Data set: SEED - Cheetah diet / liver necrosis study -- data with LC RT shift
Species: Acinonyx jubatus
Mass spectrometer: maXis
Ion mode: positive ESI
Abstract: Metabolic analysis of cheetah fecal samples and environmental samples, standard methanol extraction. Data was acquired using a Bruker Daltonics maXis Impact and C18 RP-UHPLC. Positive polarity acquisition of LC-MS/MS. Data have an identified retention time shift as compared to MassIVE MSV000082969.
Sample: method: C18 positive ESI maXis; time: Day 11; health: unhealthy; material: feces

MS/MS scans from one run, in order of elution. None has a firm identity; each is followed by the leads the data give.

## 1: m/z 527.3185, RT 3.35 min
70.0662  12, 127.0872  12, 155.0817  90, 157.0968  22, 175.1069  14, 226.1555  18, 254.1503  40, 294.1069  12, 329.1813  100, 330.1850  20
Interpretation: Likely formula C24H42N6O7 ([M+H]+, ion C24H43N6O7+).
Ranked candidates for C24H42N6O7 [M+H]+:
- CC(C)C(N)C(=O)NC(C(=O)N1CCCC1C(=O)NCC(=O)NC(C(=O)NCC(=O)O)C(C)C)C(C)C (in silico) 0.22
- none of these 0.78
Peak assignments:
- 294.1069 C11H14N6O4+•
- 254.1503 C12H20N3O3+
- 226.1555 C11H20N3O2+
- 157.0968 C7H13N2O2+
- 155.0817 C7H11N2O2+
- 127.0872 C6H11N2O+
- 70.0662 C4H8N+

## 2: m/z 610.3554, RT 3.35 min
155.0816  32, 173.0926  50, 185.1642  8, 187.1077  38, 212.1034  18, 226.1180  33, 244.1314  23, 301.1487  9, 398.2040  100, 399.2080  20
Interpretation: Likely formula C28H47N7O8 ([M+H]+, ion C28H48N7O8+). This scan alone may not settle the call.
Peak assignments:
- 398.2040 C17H28N5O6+
- 244.1314 C11H14N7+
- 226.1180 C8H14N6O2+•
- 212.1034 C9H14N3O3+
- 187.1077 C8H15N2O3+
- 173.0926 C7H13N2O3+
- 155.0816 C7H11N2O2+

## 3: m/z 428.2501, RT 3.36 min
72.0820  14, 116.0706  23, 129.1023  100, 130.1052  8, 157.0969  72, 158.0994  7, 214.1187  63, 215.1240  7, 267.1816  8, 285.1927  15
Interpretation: [M+H]+ of C19H33N5O6; a weak lead is CC(C)C(NC(=O)CN)C(=O)NCC(=O)NC(C(=O)N1CCCC1C(=O)O)C(C)C or something close to it.
Ranked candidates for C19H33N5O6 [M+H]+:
- CC(C)C(NC(=O)CN)C(=O)NCC(=O)NC(C(=O)N1CCCC1C(=O)O)C(C)C 0.61
- none of these 0.39
Peak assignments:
- 285.1927 C13H25N4O3+
- 214.1187 C9H16N3O3+
- 157.0969 C7H13N2O2+
- 129.1023 C6H13N2O+
- 116.0706 C5H10NO2+

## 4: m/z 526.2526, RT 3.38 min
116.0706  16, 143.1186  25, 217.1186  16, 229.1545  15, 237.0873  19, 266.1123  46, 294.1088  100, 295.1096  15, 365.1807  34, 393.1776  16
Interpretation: By mass alone: 143.1186 C7H15N2O+, 116.0706 C5H10NO2+. No formula scored well. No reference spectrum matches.

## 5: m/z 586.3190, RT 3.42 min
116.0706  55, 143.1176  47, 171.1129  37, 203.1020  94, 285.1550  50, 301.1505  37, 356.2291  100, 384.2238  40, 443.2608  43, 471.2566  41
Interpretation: Likely formula C25H43N7O9 ([M+H]+, ion C25H44N7O9+).
Peak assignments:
- 471.2566 C20H35N6O7+
- 443.2608 C19H35N6O6+
- 285.1550 C11H25O8+
- 171.1129 C8H15N2O2+
- 143.1176 C7H15N2O+
- 116.0706 C5H10NO2+

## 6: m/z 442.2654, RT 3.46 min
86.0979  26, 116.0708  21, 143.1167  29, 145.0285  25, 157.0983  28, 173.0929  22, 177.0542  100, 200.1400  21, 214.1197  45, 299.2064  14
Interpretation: Likely formula C20H35N5O6 ([M+H]+, ion C20H36N5O6+). This scan alone may not settle the call.
Peak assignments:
- 214.1197 C9H16N3O3+
- 200.1400 C9H18N3O2+
- 177.0542 C10H9O3+
- 173.0929 C7H13N2O3+
- 157.0983 C7H13N2O2+
- 145.0285 C9H5O2+
- 116.0708 C5H10NO2+

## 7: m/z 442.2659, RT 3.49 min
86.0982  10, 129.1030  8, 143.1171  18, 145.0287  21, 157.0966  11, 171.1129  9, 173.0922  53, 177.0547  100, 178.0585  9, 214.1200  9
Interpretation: Likely formula C20H35N5O6 ([M+H]+, ion C20H36N5O6+). Class: Polypeptides. This scan alone may not settle the call.
Peak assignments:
- 177.0547 C10H9O3+
- 173.0922 C7H13N2O3+
- 171.1129 C8H15N2O2+
- 157.0966 C7H13N2O2+
- 145.0287 C9H5O2+
- 129.1030 C6H13N2O+

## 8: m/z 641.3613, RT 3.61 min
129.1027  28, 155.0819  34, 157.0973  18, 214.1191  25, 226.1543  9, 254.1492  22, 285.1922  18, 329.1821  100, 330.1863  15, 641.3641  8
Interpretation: [M+H]+ of C28H48N8O9; a weak lead is CC(C)C(NC(=O)CN)C(=O)NCC(=O)NC(C(=O)N1CCCC1C(=O)NCC(=O)NC(C(=O)NCC(=O)O)C(C)C)C(C)C or something close to it.
Ranked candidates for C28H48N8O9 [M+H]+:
- CC(C)C(NC(=O)CN)C(=O)NCC(=O)NC(C(=O)N1CCCC1C(=O)NCC(=O)NC(C(=O)NCC(=O)O)C(C)C)C(C)C 0.60
- none of these 0.40
Peak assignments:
- 641.3641 precursor
- 285.1922 C13H25N4O3+
- 254.1492 C10H18N6O2+•
- 214.1191 C9H16N3O3+
- 157.0973 C7H13N2O2+
- 155.0819 C7H11N2O2+
- 129.1027 C6H13N2O+

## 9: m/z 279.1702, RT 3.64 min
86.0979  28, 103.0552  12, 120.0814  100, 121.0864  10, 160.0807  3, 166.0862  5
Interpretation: [M+H]+ of C15H22N2O3; a weak lead is H-Phe-Leu-OH, CC(C)CC(NC(=O)C(N)Cc1ccccc1)C(=O)O or something close to it. Class: Carboxylic acids and derivatives.
Peak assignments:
- 166.0862 C9H12NO2+
- 120.0814 C8H10N+
- 103.0552 C8H7+

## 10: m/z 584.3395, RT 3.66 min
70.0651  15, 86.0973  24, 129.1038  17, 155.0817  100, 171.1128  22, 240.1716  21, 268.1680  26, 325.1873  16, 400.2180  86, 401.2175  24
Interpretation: Likely formula C26H45N7O8 ([M+H]+, ion C26H46N7O8+). This scan alone may not settle the call.
Ranked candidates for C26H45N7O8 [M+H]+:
- CC(C)C(NC(=O)CNC(=O)C1CCCN1C(=O)C(NC(=O)C(NC(=O)CN)C(C)C)C(C)C)C(=O)NCC(=O)O (in silico) 0.10
- none of these 0.90
Peak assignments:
- 401.2175 C20H33O8+
- 240.1716 C12H22N3O2+
- 171.1128 C8H15N2O2+
- 155.0817 C7H11N2O2+
- 86.0973 C5H12N+
- 70.0651 C4H8N+

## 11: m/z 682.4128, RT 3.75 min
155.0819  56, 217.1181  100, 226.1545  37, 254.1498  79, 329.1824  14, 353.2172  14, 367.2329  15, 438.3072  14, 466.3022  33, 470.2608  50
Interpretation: Best ion formula, uncertain: C32H56N7O9+.
Peak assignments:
- 470.2608 C21H36N5O7+
- 367.2329 C17H35O8+
- 353.2172 C16H33O8+
- 254.1498 C12H20N3O3+
- 226.1545 C11H20N3O2+
- 217.1181 C9H17N2O4+
- 155.0819 C7H11N2O2+

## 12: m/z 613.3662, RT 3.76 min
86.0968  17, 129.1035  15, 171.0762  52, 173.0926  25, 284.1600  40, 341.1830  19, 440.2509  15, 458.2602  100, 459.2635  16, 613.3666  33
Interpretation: Likely formula C27H48N8O8 ([M+H]+, ion C27H49N8O8+). This scan alone may not settle the call.
Peak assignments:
- 613.3666 precursor
- 440.2509 C20H34N5O6+
- 341.1830 C15H25N4O5+
- 173.0926 C7H13N2O3+
- 171.0762 C7H11N2O3+
- 86.0968 C5H12N+

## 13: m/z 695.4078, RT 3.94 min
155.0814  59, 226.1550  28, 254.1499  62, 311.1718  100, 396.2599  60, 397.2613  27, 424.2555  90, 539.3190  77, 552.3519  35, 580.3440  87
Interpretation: Best ion formula, uncertain: C32H55N8O9+.
Peak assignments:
- 552.3519 C26H46N7O6+
- 539.3190 C25H43N6O7+
- 254.1499 C12H20N3O3+
- 226.1550 C11H20N3O2+
- 155.0814 C7H11N2O2+

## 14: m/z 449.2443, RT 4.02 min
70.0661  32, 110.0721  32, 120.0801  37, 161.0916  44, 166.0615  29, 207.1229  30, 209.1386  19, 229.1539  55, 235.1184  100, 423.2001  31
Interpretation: Likely magnesium adduct ion: MgC17H37N4O8+.

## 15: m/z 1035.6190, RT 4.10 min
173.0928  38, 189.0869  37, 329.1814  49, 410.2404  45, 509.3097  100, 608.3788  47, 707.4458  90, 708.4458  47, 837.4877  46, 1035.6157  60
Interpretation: Best ion formula, uncertain: C48H83N12O13+.
Peak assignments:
- 1035.6157 precursor
- 189.0869 C7H13N2O4+
- 173.0928 C7H13N2O3+

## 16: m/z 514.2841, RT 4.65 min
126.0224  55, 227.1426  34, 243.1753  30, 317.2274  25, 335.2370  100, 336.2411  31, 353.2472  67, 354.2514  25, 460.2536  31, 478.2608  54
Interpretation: [M+H]+ of C26H43NO7S; best candidate, uncertain: 7-oxo-taurodeoxycholate, CC(CCC(=O)NCCS(=O)(=O)O)C1CCC2C3C(=O)CC4CC(O)CCC4(C)C3CC(O)C12C.
Ranked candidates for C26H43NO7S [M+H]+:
- 7-oxo-taurodeoxycholate, CC(CCC(=O)NCCS(=O)(=O)O)C1CCC2C3C(=O)CC4CC(O)CCC4(C)C3CC(O)C12C 0.68
- none of these 0.32
Peak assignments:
- 460.2536 C26H38NO4S+ (loss of 3 H2O)
- 353.2472 C24H33O2+
- 335.2370 C24H31O+
- 317.2274 C24H29+
- 243.1753 C17H23O+
- 227.1426 C16H19O+
- 126.0224 C2H8NO3S+

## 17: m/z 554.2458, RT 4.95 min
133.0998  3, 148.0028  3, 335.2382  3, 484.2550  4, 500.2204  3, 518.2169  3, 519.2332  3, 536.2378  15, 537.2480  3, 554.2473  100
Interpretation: Ranked ion formulas (unconfirmed): C33H36N3O3S+ (66% of fragment height). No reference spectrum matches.

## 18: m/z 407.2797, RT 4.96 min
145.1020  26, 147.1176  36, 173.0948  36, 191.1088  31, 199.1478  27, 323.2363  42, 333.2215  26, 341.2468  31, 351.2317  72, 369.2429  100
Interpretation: Composition C24H39O5+; not identified further.

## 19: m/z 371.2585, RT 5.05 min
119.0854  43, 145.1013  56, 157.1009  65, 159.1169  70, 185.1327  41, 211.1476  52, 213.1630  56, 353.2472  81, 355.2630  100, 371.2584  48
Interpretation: Composition C24H35O3+; not identified further.
Peak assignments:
- 371.2584 precursor
- 353.2472 C24H33O2+ (loss of H2O)
- 211.1476 C16H19+
- 185.1327 C14H17+
- 159.1169 C12H15+
- 157.1009 C12H13+
- 145.1013 C11H13+
- 119.0854 C9H11+

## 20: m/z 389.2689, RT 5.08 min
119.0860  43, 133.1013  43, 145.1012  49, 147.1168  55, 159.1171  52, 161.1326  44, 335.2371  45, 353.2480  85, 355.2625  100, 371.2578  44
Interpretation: Composition C24H37O4+; not identified further.
Peak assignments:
- 371.2578 C24H35O3+ (loss of H2O)
- 353.2480 C24H33O2+ (loss of 2 H2O)
- 335.2371 C24H31O+ (loss of 3 H2O)
- 161.1326 C12H17+
- 159.1171 C12H15+
- 147.1168 C11H15+
- 145.1012 C11H13+
- 133.1013 C10H13+
- 119.0860 C9H11+

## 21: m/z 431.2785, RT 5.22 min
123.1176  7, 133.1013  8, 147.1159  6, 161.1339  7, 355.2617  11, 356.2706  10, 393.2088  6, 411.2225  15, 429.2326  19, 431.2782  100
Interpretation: Composition C24H40NaO5+; not identified further. This scan alone may not settle the call.

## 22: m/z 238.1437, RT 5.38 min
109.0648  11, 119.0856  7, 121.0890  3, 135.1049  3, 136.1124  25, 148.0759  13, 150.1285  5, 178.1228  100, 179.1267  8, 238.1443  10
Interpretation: Likely formula C13H19NO3 ([M+H]+, ion C13H20NO3+).
Peak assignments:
- 238.1443 precursor
- 178.1228 C11H16NO+ (loss of C2H4O2)
- 150.1285 C10H16N+ (loss of C3H4O3)
- 148.0759 C9H10NO+ (loss of C4H10O2)
- 136.1124 C9H14N+
- 119.0856 C9H11+
- 109.0648 C7H9O+

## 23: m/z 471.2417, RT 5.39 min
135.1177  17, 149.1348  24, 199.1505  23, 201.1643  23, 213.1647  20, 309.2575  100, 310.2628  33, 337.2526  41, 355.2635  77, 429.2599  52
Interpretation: No formula scored well. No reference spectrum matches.

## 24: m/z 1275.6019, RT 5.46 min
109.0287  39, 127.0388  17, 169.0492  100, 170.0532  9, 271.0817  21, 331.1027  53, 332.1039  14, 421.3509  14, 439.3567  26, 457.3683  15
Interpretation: [M+H]+ of C61H94O28; probably Soyasaponin Af, CC(=O)OCC1OC(OC2C(O)COC(OC3C(O)C(C)(C)CC4C5=CCC6C7(C)CCC(OC8OC(C(=O)O)C(O)C(O)C8OC8OC(CO)C(O)C(O)C8O)C(C)(CO)C7CCC6(C)C5(C)CCC43C)C2O)C(OC(C)=O)C(OC(C)=O)C1OC(C)=O or a near isomer. Class: Organooxygen compounds.
Ranked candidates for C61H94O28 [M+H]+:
- Soyasaponin Af, CC(=O)OCC1OC(OC2C(O)COC(OC3C(O)C(C)(C)CC4C5=CCC6C7(C)CCC(OC8OC(C(=O)O)C(O)C(O)C8OC8OC(CO)C(O)C(O)C8O)C(C)(CO)C7CCC6(C)C5(C)CCC43C)C2O)C(OC(C)=O)C(OC(C)=O)C1OC(C)=O 0.78
- none of these 0.22
Peak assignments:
- 457.3683 C30H49O3+
- 439.3567 C30H47O2+
- 331.1027 C14H19O9+
- 271.0817 C12H15O7+
- 169.0492 C8H9O4+
- 127.0388 C6H7O3+
- 109.0287 C6H5O2+

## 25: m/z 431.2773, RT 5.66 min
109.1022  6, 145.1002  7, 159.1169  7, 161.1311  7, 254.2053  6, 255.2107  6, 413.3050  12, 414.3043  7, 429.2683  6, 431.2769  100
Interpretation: Composition C24H40NaO5+; not identified further. This scan alone may not settle the call.

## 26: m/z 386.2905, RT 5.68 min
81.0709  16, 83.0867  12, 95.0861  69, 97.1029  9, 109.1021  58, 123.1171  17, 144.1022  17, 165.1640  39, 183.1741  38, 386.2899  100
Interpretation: Likely formula C21H39NO5 ([M+H]+, ion C21H40NO5+).
Peak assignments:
- 386.2899 precursor
- 183.1741 C12H23O+
- 165.1640 C12H21+
- 144.1022 C7H14NO2+
- 123.1171 C9H15+
- 109.1021 C8H13+
- 95.0861 C7H11+
- 83.0867 C6H11+
- 81.0709 C6H9+

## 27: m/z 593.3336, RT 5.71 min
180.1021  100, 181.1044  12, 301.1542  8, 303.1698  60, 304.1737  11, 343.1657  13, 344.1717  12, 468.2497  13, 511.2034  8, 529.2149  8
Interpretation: [M+H]+ of C33H44N4O6; best candidate, uncertain: Urobilinogen, CCC1=C(C)C(Cc2[nH]c(Cc3[nH]c(CC4NC(=O)C(C)=C4CC)c(C)c3CCC(=O)O)c(CCC(=O)O)c2C)NC1=O.
Ranked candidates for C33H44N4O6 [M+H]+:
- Urobilinogen, CCC1=C(C)C(Cc2[nH]c(Cc3[nH]c(CC4NC(=O)C(C)=C4CC)c(C)c3CCC(=O)O)c(CCC(=O)O)c2C)NC1=O 0.63
- CCC1=C(C)C(Cc2[nH]c(Cc3[nH]c(CC4NC(=O)C(CC)=C4C)c(C)c3CCC(=O)O)c(CCC(=O)O)c2C)NC1=O 0.06
- none of these 0.31
Peak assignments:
- 468.2497 C26H34N3O5+
- 343.1657 C19H23N2O4+
- 303.1698 C17H23N2O3+
- 301.1542 C17H21N2O3+
- 180.1021 C10H14NO2+

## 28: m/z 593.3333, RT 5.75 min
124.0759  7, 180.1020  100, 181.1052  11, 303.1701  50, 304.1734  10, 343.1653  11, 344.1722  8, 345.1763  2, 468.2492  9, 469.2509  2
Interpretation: [M+H]+ of C33H44N4O6; best candidate, uncertain: Urobilinogen, CCC1=C(C)C(Cc2[nH]c(Cc3[nH]c(CC4NC(=O)C(C)=C4CC)c(C)c3CCC(=O)O)c(CCC(=O)O)c2C)NC1=O.
Ranked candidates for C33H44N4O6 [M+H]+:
- Urobilinogen, CCC1=C(C)C(Cc2[nH]c(Cc3[nH]c(CC4NC(=O)C(C)=C4CC)c(C)c3CCC(=O)O)c(CCC(=O)O)c2C)NC1=O 0.69
- CCC1=C(C)C(Cc2[nH]c(Cc3[nH]c(CC4NC(=O)C(CC)=C4C)c(C)c3CCC(=O)O)c(CCC(=O)O)c2C)NC1=O 0.06
- none of these 0.25
Peak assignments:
- 468.2492 C26H34N3O5+
- 343.1653 C19H23N2O4+
- 303.1701 C17H23N2O3+
- 180.1020 C10H14NO2+
- 124.0759 C7H10NO+

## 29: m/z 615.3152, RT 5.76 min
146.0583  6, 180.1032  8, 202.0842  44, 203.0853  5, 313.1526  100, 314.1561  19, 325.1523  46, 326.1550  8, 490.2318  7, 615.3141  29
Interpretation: [M+Na]+ of C33H44N4O6, probably Urobilinogen, CCC1=C(C)C(Cc2[nH]c(Cc3[nH]c(CC4NC(=O)C(C)=C4CC)c(C)c3CCC(=O)O)c(CCC(=O)O)c2C)NC1=O.
Ranked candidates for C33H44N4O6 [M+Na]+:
- Urobilinogen, CCC1=C(C)C(Cc2[nH]c(Cc3[nH]c(CC4NC(=O)C(C)=C4CC)c(C)c3CCC(=O)O)c(CCC(=O)O)c2C)NC1=O 0.72
- CCC1=C(C)C(Cc2[nH]c(Cc3[nH]c(CC4NC(=O)C(CC)=C4C)c(C)c3CCC(=O)O)c(CCC(=O)O)c2C)NC1=O 0.08
- none of these 0.20
Peak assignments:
- 615.3141 precursor
- 490.2318 C26H33N3NaO5+
- 313.1526 C16H22N2NaO3+
- 202.0842 C10H13NNaO2+
- 180.1032 C10H14NO2+
- 146.0583 C7H9NNaO+

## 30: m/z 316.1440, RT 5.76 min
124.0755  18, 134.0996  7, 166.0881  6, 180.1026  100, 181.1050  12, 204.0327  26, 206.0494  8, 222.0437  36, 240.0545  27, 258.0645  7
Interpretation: Likely calcium adduct ion: CaC13H26NO5+.

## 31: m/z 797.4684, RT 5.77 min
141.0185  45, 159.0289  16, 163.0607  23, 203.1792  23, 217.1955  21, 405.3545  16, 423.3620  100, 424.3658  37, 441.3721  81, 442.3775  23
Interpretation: [M+H]+ of C42H68O14; a weak lead is Soyasaponin III, CC1(C)CC(O)C2(C)CCC3(C)C(=CCC4C5(C)CCC(OC6OC(C(=O)O)C(O)C(O)C6OC6OC(CO)C(O)C(O)C6O)C(C)(CO)C5CCC43C)C2C1 or something close to it. Class: Prenol lipids.
Ranked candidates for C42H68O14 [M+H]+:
- Soyasaponin III, CC1(C)CC(O)C2(C)CCC3(C)C(=CCC4C5(C)CCC(OC6OC(C(=O)O)C(O)C(O)C6OC6OC(CO)C(O)C(O)C6O)C(C)(CO)C5CCC43C)C2C1 0.69
- CC1(C)CC2C3=CCC4C5(C)CCC(OC6OC(C(=O)O)C(O)C(O)C6OC6OC(CO)C(O)C(O)C6O)C(C)(CO)C5CCC4(C)C3(C)CCC2(C)CC1O 0.07
- none of these 0.24
Peak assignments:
- 441.3721 C30H49O2+
- 423.3620 C30H47O+
- 217.1955 C16H25+
- 203.1792 C15H23+
- 163.0607 C6H11O5+
- 159.0289 C6H7O5+
- 141.0185 C6H5O4+

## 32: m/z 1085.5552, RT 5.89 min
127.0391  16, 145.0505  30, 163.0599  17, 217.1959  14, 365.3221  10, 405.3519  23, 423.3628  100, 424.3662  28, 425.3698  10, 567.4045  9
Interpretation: [M+H]+ of C54H84O22; a weak lead is CC1=C(O)C(=O)CC(OC2CC(C)(C)CC3C4=CCC5C6(C)CCC(OC7OC(C(=O)O)C(O)C(O)C7OC7OC(CO)C(O)C(O)C7OC7OC(CO)C(O)C(O)C7O)C(C)(CO)C6CCC5(C)C4(C)CCC23C)O1 or something close to it. Class: Prenol lipids.
Ranked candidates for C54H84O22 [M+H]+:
- CC1=C(O)C(=O)CC(OC2CC(C)(C)CC3C4=CCC5C6(C)CCC(OC7OC(C(=O)O)C(O)C(O)C7OC7OC(CO)C(O)C(O)C7OC7OC(CO)C(O)C(O)C7O)C(C)(CO)C6CCC5(C)C4(C)CCC23C)O1 0.69
- CC1=C(O)C(=O)CC(OC23CCC(C)(C)CC2C2=CCC4C5(C)CCC(OC6OC(C(=O)O)C(O)C(O)C6OC6OC(CO)C(O)C(O)C6OC6OC(CO)C(O)C(O)C6O)C(C)(CO)C5CCC4(C)C2(C)CC3C)O1 0.07
- none of these 0.24
Peak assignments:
- 423.3628 C30H47O+
- 405.3519 C30H45+
- 365.3221 C27H41+
- 217.1959 C16H25+
- 163.0599 C6H11O5+
- 145.0505 C6H9O4+
- 127.0391 C6H7O3+

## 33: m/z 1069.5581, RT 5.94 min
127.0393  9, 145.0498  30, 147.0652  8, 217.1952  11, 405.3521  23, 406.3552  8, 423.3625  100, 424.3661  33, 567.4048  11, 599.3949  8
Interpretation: [M+H]+ of C54H84O21; probably Soyasaponin bg, CC1=C(O)C(=O)CC(OC2CC(C)(C)CC3C4=CCC5C6(C)CCC(OC7OC(C(=O)O)C(O)C(O)C7OC7OC(CO)C(O)C(O)C7OC7OC(C)C(O)C(O)C7O)C(C)(CO)C6CCC5(C)C4(C)CCC23C)O1 or a near isomer.
Ranked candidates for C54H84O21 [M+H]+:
- Soyasaponin bg, CC1=C(O)C(=O)CC(OC2CC(C)(C)CC3C4=CCC5C6(C)CCC(OC7OC(C(=O)O)C(O)C(O)C7OC7OC(CO)C(O)C(O)C7OC7OC(C)C(O)C(O)C7O)C(C)(CO)C6CCC5(C)C4(C)CCC23C)O1 0.72
- none of these 0.28
Peak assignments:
- 599.3949 C36H55O7+
- 423.3625 C30H47O+
- 405.3521 C30H45+
- 217.1952 C16H25+
- 147.0652 C6H11O4+
- 145.0498 C6H9O4+
- 127.0393 C6H7O3+

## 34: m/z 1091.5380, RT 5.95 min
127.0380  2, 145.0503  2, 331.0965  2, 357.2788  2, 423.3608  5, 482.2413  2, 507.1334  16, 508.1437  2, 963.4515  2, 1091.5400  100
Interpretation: [M+Na]+ of C54H84O21; probably Soyasaponin bg, CC1=C(O)C(=O)CC(OC2CC(C)(C)CC3C4=CCC5C6(C)CCC(OC7OC(C(=O)O)C(O)C(O)C7OC7OC(CO)C(O)C(O)C7OC7OC(C)C(O)C(O)C7O)C(C)(CO)C6CCC5(C)C4(C)CCC23C)O1 or a near isomer.
Ranked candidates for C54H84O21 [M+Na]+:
- Soyasaponin bg, CC1=C(O)C(=O)CC(OC2CC(C)(C)CC3C4=CCC5C6(C)CCC(OC7OC(C(=O)O)C(O)C(O)C7OC7OC(CO)C(O)C(O)C7OC7OC(C)C(O)C(O)C7O)C(C)(CO)C6CCC5(C)C4(C)CCC23C)O1 0.78
- none of these 0.22
Peak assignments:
- 1091.5400 precursor
- 507.1334 C18H28NaO15+
- 423.3608 C28H48NaO+
- 357.2788 C24H37O2+
- 331.0965 C21H15O4+
- 145.0503 C6H9O4+
